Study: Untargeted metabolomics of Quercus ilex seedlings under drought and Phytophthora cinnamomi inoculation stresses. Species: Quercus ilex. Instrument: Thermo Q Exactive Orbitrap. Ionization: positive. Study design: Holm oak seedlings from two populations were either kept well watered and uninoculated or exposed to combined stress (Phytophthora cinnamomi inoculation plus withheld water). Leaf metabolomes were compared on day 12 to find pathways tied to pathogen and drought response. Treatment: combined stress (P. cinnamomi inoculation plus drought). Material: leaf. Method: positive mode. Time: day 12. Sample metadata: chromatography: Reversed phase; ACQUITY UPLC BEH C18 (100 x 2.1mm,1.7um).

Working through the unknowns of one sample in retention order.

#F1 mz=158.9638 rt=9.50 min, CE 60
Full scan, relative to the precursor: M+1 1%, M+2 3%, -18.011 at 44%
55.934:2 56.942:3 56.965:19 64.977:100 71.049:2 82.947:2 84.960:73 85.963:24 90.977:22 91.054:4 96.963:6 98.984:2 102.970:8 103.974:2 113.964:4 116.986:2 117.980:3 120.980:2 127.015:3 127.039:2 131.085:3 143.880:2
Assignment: Likely inorganic or metal-containing ion. Estimated probability 0.80.

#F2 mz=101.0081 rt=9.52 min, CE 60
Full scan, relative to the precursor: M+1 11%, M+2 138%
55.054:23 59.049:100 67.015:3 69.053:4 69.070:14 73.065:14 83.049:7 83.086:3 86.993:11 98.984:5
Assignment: No formula scored well. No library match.

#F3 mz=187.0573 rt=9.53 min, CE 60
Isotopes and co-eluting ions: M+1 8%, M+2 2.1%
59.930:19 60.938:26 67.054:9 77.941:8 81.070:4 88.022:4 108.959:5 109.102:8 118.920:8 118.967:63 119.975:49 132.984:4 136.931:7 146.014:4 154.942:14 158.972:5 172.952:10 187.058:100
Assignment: Likely inorganic or metal-containing ion. Estimated probability 0.80.

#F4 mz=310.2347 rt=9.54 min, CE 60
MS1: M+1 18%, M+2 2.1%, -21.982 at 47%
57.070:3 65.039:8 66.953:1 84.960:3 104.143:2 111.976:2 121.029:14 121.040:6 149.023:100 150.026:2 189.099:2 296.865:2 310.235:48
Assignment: Low-mass fragments fit 65.039 C5H5+. Ranked ion formulas (unconfirmed): C16H33NNaO3+ (59% of fragment height). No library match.

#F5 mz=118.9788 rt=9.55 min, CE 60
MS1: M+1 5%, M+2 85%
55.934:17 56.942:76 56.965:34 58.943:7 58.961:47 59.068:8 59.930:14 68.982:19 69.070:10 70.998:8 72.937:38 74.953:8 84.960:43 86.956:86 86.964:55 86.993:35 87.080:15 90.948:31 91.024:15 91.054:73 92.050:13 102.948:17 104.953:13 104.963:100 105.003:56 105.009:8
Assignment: Likely inorganic or metal-containing ion. Estimated probability 0.80.

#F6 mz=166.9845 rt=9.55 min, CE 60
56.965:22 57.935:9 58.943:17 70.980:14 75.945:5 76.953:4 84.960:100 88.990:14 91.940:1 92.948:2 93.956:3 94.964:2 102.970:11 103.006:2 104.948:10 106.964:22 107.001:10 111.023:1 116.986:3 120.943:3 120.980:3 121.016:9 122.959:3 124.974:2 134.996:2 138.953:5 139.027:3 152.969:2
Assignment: Likely inorganic or metal-containing ion. Estimated probability 0.80. The spectrum may be mixed.

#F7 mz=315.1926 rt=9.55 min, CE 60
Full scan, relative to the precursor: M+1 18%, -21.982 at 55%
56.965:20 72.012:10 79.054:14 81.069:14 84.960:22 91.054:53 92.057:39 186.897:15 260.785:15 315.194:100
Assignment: Composition C18H28NaO3+; not identified further. Another ion of the same compound would help confirm this.

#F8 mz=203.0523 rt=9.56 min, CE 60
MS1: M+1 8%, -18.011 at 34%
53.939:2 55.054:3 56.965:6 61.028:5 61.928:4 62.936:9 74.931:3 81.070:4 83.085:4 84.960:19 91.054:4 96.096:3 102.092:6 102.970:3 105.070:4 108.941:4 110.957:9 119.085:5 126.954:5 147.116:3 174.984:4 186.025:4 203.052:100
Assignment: Likely inorganic or metal-containing ion. This scan alone may not settle the call. Estimated probability 0.78.
